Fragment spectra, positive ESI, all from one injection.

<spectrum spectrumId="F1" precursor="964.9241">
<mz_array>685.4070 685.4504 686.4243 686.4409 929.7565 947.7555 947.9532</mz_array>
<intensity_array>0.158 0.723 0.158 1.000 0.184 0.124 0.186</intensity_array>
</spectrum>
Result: Ion formula probably C61H122NO6+. Elutes at 672 s.

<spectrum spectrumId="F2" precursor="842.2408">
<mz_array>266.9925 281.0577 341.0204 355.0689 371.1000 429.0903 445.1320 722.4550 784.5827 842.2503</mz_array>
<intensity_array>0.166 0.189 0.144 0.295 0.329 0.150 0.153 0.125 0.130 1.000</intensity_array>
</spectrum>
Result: Likely siloxane background ion. A better scan would help confirm this. Estimated probability 0.91. Elutes at 584 s.

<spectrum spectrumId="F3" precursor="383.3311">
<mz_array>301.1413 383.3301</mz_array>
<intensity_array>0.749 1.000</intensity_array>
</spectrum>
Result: Ion formula probably C27H43O+. This spectrum alone may not be enough to confirm it. Elutes at 428 s.

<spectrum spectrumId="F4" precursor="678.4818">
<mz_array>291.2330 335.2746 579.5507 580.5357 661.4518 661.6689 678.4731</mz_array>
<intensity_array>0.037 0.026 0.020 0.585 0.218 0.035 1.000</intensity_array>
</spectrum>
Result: C35H68NO11+; most likely C35H64O11 as [M+NH4]+. No structure assigned. Elutes at 613 s.

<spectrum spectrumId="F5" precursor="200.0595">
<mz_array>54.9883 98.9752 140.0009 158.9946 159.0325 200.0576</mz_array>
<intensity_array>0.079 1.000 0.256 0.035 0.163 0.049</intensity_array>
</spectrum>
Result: Probably not a sample metabolite as such: calcium adduct ion, CaC7H14NO3+. Estimated probability 0.58. Elutes at 420 s.

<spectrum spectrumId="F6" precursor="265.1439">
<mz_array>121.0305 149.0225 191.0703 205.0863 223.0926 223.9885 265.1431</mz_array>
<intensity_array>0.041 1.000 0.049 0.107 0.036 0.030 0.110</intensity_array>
<label>"" "C8H5O3+" "C11H11O3+ (loss of C4H10O)" "C12H13O3+ (loss of C3H8O)" "" "" "C15H21O4+ precursor"</label>
</spectrum>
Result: [M+H]+ of C15H20O4; a weak lead is CCCCOC(=O)c1ccccc1C(=O)OCCC or something close to it. Estimated probability 0.51. Elutes at 487 s.
Possible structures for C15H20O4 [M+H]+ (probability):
- CCCCOC(=O)c1ccccc1C(=O)OCCC (0.26)
- other (0.74)

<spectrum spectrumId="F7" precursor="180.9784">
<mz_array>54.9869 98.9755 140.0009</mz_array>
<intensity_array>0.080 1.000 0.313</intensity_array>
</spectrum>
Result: Likely inorganic or metal-containing ion. Estimated probability 0.80. Elutes at 158 s.

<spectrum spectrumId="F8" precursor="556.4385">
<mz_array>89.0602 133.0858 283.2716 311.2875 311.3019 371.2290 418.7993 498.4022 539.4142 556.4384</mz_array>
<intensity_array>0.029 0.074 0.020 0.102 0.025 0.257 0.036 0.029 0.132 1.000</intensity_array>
<label>"C4H9O2+" "C6H13O3+" "" "" "" "C16H35O9+" "" "" "C28H59O9+ (loss of NH3)" "C28H62NO9+ precursor"</label>
</spectrum>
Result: [M+NH4]+ of C28H58O9; a weak lead is Octaethylene glycol monododecyl ether, CCCCCCCCCCCCOCCOCCOCCOCCOCCOCCOCCOCCO or something close to it. Estimated probability 0.67. Elutes at 406 s.
Possible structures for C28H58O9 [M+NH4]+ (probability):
- Octaethylene glycol monododecyl ether, CCCCCCCCCCCCOCCOCCOCCOCCOCCOCCOCCOCCO (0.67)
- other (0.33)

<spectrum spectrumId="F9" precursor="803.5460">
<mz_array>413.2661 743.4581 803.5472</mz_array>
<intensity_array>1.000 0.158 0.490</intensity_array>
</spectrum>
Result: Ion formula probably C48H76NaO8+. Likely class: Steroids and steroid derivatives. Estimated probability 0.60. Elutes at 644 s.

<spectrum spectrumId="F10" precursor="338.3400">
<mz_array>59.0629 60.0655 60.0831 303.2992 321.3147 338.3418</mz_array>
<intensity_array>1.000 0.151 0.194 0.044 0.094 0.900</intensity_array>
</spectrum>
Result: Ion formula probably C22H44NO+. This spectrum alone may not be enough to confirm it. Elutes at 401 s.

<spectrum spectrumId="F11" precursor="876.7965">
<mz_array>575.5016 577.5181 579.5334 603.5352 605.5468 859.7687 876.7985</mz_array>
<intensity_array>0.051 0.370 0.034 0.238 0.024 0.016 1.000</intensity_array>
<label>"C37H67O4+" "C37H69O4+" "C37H71O4+" "C39H71O4+" "C39H73O4+" "C55H103O6+ (loss of NH3)" "C55H106NO6+ precursor"</label>
</spectrum>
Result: Ion formula probably C55H106NO6+. Elutes at 641 s.

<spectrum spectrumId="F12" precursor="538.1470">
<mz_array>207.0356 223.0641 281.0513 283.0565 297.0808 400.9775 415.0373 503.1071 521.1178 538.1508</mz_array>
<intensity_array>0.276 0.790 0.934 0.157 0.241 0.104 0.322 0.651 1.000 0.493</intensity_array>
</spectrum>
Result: Likely siloxane background ion. Estimated probability 0.95. Elutes at 281 s.

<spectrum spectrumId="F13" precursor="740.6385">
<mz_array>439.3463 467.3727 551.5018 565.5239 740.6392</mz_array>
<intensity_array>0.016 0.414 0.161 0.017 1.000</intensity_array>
<label>"" "C28H51O5+" "C35H67O4+" "C36H69O4+" "C44H86NO7+ precursor"</label>
</spectrum>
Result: Ion formula probably C44H86NO7+. Elutes at 506 s.

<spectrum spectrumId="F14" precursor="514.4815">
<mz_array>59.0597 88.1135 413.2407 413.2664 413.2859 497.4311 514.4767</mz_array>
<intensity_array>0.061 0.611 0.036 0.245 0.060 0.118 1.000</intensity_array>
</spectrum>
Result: Low-mass fragments fit 88.1135 C5H14N+, 59.0597 C2H7N2+. Elutes at 332 s.

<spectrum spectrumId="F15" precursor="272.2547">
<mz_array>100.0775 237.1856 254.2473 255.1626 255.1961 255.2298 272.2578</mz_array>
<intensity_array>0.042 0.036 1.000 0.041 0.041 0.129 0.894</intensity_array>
<label>"" "" "C16H32NO+ (loss of H2O)" "" "" "C16H31O2+ (loss of NH3)" "C16H34NO2+ precursor"</label>
</spectrum>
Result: Ion formula probably C16H34NO2+. Estimated probability 0.80. Elutes at 118 s.

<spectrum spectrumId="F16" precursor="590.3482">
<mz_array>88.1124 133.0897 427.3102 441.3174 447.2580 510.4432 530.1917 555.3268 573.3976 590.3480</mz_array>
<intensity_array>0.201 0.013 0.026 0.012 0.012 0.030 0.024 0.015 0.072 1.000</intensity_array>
<label>"C5H14N+" "" "" "" "" "" "" "" "" "C27H54NNaO9P+ precursor"</label>
</spectrum>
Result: Ion formula probably C27H54NNaO9P+. Another ion of the same compound would help confirm this. Estimated probability 0.53. Elutes at 104 s.

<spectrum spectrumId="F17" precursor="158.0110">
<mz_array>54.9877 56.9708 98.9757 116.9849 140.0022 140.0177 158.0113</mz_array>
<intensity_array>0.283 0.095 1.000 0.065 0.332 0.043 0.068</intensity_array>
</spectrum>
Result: Likely inorganic or metal-containing ion. Estimated probability 0.80. Elutes at 65 s.

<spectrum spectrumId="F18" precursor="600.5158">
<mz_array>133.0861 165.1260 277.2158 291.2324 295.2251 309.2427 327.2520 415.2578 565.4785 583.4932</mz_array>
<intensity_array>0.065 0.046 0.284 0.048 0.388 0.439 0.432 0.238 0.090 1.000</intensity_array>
<label>"" "C11H17O+" "C18H29O2+" "C19H31O2+" "C18H31O3+" "C19H33O3+" "C19H35O4+" "" "C35H65O5+ (loss of H2O + NH3)" "C35H67O6+ (loss of NH3)"</label>
</spectrum>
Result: Ion formula probably C35H70NO6+. Estimated probability 0.70. Elutes at 375 s.

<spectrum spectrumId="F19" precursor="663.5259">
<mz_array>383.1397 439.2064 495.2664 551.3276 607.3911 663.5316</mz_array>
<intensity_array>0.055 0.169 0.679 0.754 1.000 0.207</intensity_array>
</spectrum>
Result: Ion formula probably C39H76KO5+. Another ion of the same compound would help confirm this. Elutes at 535 s.

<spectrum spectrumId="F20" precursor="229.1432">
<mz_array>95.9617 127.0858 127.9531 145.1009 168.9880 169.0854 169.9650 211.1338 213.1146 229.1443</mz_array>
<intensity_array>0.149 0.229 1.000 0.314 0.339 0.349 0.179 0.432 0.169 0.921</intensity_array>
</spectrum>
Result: Ion formula probably C12H21O4+. This spectrum alone may not be enough to confirm it. Elutes at 426 s.

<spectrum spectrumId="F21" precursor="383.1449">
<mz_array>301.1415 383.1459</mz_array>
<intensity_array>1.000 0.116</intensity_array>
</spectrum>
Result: Ion formula probably C20H24NaO6+. Estimated probability 0.67. Elutes at 165 s.

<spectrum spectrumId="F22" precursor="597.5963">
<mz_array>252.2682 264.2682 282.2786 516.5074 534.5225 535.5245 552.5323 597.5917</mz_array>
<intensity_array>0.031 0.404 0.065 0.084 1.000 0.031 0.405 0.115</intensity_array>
<label>"" "C18H34N+" "C18H36NO+" "" "C35H68NO2+ (loss of C2H9NO)" "" "C35H70NO3+ (loss of C2H7N)" "C37H77N2O3+ precursor"</label>
</spectrum>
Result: Probably Cer 37:1;O2, C37H73NO3, as [M+NH4]+. Estimated probability 0.81. Elutes at 428 s.

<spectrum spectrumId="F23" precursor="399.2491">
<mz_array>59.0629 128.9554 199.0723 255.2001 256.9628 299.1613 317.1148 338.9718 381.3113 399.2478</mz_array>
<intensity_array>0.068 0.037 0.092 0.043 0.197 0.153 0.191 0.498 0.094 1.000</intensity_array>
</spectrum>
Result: Ion formula probably C18H40O7P+. Elutes at 307 s.

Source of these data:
Organism: Mus musculus
Run type: standard
Material: lipid standards
Strain: C57BL/6
Title: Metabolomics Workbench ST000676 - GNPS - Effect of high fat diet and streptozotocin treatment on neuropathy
